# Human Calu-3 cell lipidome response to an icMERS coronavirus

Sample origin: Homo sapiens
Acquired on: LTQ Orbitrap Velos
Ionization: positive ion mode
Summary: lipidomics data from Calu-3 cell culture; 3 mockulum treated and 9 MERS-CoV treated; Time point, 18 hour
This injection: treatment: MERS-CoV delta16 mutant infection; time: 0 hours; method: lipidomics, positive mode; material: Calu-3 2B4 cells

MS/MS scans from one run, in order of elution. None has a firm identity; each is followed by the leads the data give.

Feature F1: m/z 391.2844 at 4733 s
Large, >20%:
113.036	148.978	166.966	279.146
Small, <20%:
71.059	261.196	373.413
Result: Ion formula probably C24H39O4+. A better scan would help confirm this. Much of the strong signal is not assigned to this ion.

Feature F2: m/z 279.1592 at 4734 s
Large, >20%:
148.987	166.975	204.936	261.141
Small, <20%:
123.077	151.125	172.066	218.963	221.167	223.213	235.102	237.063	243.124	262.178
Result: The ion is C16H23O4+. A better scan would help confirm this. Much of the strong signal is not assigned to this ion.

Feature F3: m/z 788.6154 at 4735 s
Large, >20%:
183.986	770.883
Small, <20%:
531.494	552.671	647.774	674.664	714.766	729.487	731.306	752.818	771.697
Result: Ion formula probably C44H87NO8P+. A better scan would help confirm this. Much of the strong signal is not assigned to this ion.

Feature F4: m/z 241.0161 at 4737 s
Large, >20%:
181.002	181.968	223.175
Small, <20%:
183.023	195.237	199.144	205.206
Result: Likely inorganic or metal-containing ion. A better scan would help confirm this. Estimated probability 0.70.

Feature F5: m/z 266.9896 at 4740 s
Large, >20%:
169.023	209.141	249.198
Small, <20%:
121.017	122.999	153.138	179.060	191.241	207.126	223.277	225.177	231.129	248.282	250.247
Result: Likely inorganic or metal-containing ion. A better scan would help confirm this. Estimated probability 0.78.

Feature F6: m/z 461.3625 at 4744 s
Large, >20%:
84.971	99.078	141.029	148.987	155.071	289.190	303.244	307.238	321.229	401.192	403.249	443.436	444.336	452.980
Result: Ion formula probably C29H49O4+. A better scan would help confirm this. Much of the strong signal is not assigned to this ion.

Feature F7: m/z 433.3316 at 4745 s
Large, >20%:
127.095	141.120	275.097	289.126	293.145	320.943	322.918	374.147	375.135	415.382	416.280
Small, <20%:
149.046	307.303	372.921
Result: Ion formula probably C27H45O4+. A better scan would help confirm this. Much of the strong signal is not assigned to this ion.

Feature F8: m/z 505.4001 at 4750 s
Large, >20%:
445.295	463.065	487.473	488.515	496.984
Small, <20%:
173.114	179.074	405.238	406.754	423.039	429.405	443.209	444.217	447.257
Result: Ion formula probably C30H53N2O4+. A better scan would help confirm this. Much of the strong signal is not assigned to this ion.
